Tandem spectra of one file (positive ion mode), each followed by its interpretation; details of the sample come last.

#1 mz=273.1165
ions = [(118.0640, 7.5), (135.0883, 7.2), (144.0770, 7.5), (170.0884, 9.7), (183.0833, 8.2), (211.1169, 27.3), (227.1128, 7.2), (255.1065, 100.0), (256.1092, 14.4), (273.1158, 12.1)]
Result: Candidate ion formulas, none certain: C9H21O9+ (score 0.68, explains 40%). Top candidate: [M+H]+ of C9H20O9. Assuming C9H21O9+: peaks explained: 255.1065 C9H19O8+, 227.1128 C8H19O7+, 211.1169 C8H19O6+. Losses from the precursor: H2O to 255.1065. Observed at 2.3 min.

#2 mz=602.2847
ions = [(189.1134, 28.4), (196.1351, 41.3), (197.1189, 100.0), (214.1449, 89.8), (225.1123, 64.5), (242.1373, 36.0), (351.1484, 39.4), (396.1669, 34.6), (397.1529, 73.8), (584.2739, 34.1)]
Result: Candidate ion formulas, none certain: C30H46NNaO8P+ (score 0.17, explains 100%). Losses from the precursor: H2O to 584.2739. Observed at 2.4 min.

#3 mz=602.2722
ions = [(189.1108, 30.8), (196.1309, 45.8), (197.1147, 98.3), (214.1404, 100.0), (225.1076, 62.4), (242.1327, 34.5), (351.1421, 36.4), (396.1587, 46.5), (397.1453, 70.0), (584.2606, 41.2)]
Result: Candidate ion formulas, none certain: C33H41NNaO8+ (score 0.15, explains 95%). Losses from the precursor: H2O to 584.2606. Observed at 2.4 min.

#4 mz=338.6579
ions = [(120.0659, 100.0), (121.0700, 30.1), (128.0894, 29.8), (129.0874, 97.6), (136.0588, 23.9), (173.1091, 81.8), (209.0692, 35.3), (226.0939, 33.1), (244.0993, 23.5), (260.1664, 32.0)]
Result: Fragments with one fitting formula: 120.0659 C4H10NO3+. Observed at 2.5 min.

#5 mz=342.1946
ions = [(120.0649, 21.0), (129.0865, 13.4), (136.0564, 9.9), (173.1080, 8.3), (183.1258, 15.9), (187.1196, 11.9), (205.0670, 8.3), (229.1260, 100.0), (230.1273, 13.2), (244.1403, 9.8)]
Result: Fragments with one fitting formula: 120.0649 C4H10NO3+. Observed at 2.6 min.

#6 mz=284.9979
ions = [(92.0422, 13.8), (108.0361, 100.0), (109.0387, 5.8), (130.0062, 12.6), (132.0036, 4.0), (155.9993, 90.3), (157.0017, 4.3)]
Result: Candidate ion formulas, none certain: C10H6FN2O5S+ (score 0.56, explains 79%). Top candidate: [M+H]+ of C10H5FN2O5S. Observed at 2.7 min.

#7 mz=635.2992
ions = [(110.0689, 17.7), (120.0779, 15.6), (174.0852, 11.3), (183.1458, 23.4), (186.1197, 23.0), (211.1380, 17.6), (214.1142, 21.2), (215.1348, 100.0), (260.0797, 9.7), (425.2669, 15.9, "C23H33N6O2+")]
Result: Tentative composition C24H43N8O12+. The call may need more than this one scan. Observed at 2.7 min.
Candidates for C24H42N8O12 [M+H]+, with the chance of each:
- NCCCCNC(=O)C(CCCN(O)C=O)NC(=O)C(CO)NC(=O)C(NC(=O)C(CCCNC=O)NC=O)C(O)C(=O)O (in silico) (10%)
- not listed (90%)

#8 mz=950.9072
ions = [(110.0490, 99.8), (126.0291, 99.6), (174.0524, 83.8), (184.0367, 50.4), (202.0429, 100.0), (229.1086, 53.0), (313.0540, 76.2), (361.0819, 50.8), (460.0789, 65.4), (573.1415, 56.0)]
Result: Tentative composition C60H120NO6+. Observed at 2.8 min.

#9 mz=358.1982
ions = [(120.0576, 26.9, "C8H8O+•"), (146.0888, 52.3), (162.0224, 91.6), (180.0284, 72.2, "C8H6NO4+"), (187.1069, 100.0, "C8H15N2O3+"), (199.1404, 81.2), (227.1305, 19.5, "C15H17NO+•"), (233.1170, 24.4, "C14H17O3+"), (245.1367, 31.2, "C12H21O5+"), (321.0207, 16.0)]
Result: Tentative composition C16H28N3O6+. The call may need more than this one scan. Observed at 2.8 min.

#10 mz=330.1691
ions = [(146.0866, 75.6), (147.0893, 8.9), (157.1003, 100.0, "C12H13+"), (158.1034, 9.2), (168.0697, 4.5), (185.0891, 11.1), (199.1384, 6.7), (259.1455, 11.4)]
Result: Tentative composition C19H24NO4+. Observed at 2.8 min.

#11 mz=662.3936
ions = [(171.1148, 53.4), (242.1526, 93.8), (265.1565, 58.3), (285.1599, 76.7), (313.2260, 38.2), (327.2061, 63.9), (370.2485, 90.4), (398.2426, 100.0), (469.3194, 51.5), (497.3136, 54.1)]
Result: Not annotated. Observed at 2.9 min.

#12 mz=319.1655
ions = [(134.0600, 21.1, "C8H8NO+"), (148.0755, 100.0, "C9H10NO+"), (149.0797, 15.7), (166.0865, 69.4, "C9H12NO2+"), (176.0703, 17.6, "C10H10NO2+"), (188.0715, 14.6), (194.0806, 54.7, "C10H12NO3+"), (214.0870, 19.7, "C13H12NO2+"), (228.1015, 13.2, "C14H14NO2+ (loss of C3H9NO2)"), (256.0968, 28.1, "C15H14NO3+ (loss of C2H9NO)")]
Result: Likely formula C17H22N2O4 ([M+H]+, ion C17H23N2O4+). Observed at 2.9 min.

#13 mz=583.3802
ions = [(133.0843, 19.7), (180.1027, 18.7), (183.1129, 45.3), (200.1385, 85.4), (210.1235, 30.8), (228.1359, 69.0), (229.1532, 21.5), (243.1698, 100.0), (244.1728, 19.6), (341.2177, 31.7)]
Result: Unassigned. Observed at 2.9 min.

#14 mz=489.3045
ions = [(120.0791, 34.9), (146.1164, 19.5, "C7H16NO2+"), (147.0356, 10.4), (180.1008, 15.9, "C10H14NO2+"), (213.1556, 10.4), (219.1505, 34.3), (243.1694, 100.0, "C12H23N2O3+"), (244.1735, 18.4), (412.3195, 10.2), (474.3559, 9.6)]
Result: Tentative composition C26H41N4O5+. A better scan would help confirm this. Observed at 3.1 min.

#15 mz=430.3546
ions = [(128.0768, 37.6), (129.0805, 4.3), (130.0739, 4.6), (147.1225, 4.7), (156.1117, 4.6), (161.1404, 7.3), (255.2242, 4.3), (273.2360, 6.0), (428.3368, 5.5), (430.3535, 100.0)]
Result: Fragments with one fitting formula: 161.1404 C6H17N4O+, 147.1225 C5H15N4O+. Observed at 3.1 min.

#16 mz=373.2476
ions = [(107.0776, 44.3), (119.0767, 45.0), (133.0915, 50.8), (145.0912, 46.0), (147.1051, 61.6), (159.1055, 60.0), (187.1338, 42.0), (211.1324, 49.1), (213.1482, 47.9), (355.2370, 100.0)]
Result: Tentative composition C22H33N2O3+. Another ion of the same compound would help confirm this. Observed at 3.2 min.

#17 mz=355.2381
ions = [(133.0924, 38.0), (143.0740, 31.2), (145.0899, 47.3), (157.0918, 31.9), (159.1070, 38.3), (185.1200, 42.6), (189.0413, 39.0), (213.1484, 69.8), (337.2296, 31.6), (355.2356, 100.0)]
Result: Tentative composition C22H31N2O2+. Some main peaks are unassigned, so the spectrum may be mixed. Observed at 3.2 min.

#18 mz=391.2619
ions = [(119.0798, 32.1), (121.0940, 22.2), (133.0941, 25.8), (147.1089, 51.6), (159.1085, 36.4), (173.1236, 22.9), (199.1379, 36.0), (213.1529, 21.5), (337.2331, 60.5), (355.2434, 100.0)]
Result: Tentative composition C27H35O2+. Some main peaks are unassigned, so the spectrum may be mixed. Observed at 3.2 min.

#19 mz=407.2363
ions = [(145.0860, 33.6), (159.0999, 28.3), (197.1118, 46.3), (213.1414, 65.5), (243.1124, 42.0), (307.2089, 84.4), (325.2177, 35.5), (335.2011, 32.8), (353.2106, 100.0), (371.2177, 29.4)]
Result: Candidate ion formulas, none certain: C22H35N2O3S+ (score 0.09, explains 82%). Fragments with one fitting formula: 145.0860 C7H13O3+. Observed at 3.2 min.

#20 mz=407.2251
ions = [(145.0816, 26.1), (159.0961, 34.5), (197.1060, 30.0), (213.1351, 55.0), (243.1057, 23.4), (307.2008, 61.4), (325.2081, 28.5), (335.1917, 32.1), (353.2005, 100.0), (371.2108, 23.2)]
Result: Unknown. Observed at 3.3 min.

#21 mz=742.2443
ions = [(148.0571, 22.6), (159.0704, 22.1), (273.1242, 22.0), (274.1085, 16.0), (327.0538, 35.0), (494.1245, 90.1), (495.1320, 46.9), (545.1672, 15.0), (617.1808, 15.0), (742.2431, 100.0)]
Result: Candidate ion formulas, none certain: C26H50NO19P2+ (score 0.30, explains 96%). Observed at 3.3 min.

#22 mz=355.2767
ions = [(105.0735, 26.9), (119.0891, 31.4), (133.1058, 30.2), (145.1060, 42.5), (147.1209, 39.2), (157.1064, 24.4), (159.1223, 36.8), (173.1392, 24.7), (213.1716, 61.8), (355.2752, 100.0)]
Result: Fragments with one fitting formula: 159.1223 C6H15N4O+. Observed at 3.4 min.

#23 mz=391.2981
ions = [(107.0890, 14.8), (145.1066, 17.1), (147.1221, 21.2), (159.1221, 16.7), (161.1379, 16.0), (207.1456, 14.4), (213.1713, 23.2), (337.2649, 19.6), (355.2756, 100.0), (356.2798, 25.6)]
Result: Losses from the precursor: 2 H2O to 355.2756, 3 H2O to 337.2649. Fragments with one fitting formula: 161.1379 C6H17N4O+. Observed at 3.4 min.

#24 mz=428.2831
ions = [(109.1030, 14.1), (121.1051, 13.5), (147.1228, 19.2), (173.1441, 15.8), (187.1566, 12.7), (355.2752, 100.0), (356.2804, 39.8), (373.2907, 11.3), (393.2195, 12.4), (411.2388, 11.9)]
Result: Fragments with one fitting formula: 147.1228 C5H15N4O+. Observed at 3.4 min.

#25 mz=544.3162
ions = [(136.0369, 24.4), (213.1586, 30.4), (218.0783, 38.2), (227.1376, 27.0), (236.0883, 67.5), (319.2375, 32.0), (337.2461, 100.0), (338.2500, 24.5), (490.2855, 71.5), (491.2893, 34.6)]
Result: Losses from the precursor: 3 H2O to 490.2855. Observed at 3.5 min.

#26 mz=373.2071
ions = [(119.0633, 65.1), (145.0755, 60.5, "C9H9N2+"), (147.0906, 69.6, "C9H11N2+"), (161.1033, 44.8, "C5H13N4O2+"), (183.0852, 38.0, "C6H15O6+"), (185.0996, 49.2), (199.1109, 45.4, "C14H15O+"), (211.1104, 70.5), (247.1246, 49.2), (355.1979, 100.0, "C16H27N4O5+ (loss of H2O)")]
Result: Tentative composition C16H29N4O6+. Observed at 3.7 min.

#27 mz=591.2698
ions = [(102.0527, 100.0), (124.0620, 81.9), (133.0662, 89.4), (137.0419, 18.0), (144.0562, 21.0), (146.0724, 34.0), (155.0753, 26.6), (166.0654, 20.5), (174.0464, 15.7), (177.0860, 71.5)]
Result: No annotation. Observed at 3.9 min.

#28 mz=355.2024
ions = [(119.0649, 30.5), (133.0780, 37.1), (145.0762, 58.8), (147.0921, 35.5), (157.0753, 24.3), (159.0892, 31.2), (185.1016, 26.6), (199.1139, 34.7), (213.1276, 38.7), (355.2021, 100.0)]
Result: Tentative composition C21H27N2O3+. Observed at 4.1 min.

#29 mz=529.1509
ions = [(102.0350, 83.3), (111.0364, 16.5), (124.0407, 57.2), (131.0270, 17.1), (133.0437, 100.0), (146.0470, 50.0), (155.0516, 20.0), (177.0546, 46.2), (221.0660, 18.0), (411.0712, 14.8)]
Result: Unassigned. Observed at 4.3 min.

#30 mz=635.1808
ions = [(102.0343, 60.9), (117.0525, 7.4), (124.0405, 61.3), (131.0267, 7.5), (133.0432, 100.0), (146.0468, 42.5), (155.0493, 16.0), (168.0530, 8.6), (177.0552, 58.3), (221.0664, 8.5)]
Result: Fragments with one fitting formula: 102.0343 C7H4N+. Observed at 4.3 min.

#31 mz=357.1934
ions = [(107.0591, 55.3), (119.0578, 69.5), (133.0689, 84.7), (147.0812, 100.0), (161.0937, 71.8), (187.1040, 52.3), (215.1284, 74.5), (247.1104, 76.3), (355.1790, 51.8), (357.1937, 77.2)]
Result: Unknown. Observed at 4.3 min.

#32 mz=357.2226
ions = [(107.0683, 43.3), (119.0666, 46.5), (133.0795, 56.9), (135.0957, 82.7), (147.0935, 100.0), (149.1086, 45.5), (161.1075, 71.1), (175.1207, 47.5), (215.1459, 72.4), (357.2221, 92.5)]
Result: No confident match or formula. Observed at 4.4 min.

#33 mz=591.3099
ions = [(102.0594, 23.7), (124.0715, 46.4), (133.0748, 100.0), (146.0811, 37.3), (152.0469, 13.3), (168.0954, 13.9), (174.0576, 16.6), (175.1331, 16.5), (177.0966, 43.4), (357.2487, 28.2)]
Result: Fragments with one fitting formula: 146.0811 C6H12NO3+. Observed at 4.4 min.

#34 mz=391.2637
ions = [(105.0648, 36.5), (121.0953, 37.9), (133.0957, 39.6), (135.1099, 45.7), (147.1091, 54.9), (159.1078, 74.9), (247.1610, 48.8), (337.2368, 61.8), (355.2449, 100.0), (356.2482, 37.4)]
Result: Fragments with one fitting formula: 133.0957 C5H13N2O2+, 105.0648 C3H9N2O2+. Observed at 4.6 min.

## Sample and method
Organism or sample type: Homo sapiens
Mass spectrometer: maXis
Preparation in this study: C18 reversed-phase LC-MS/MS, positive polarity, maXis instrument.
Material: stool
Method: C18 LC-MS/MS, positive mode, maXis
Clinical group: inflammatory bowel disease
Title: IBD Biobank Stool Samples - C18-LC-MS/MS Positive Polarity
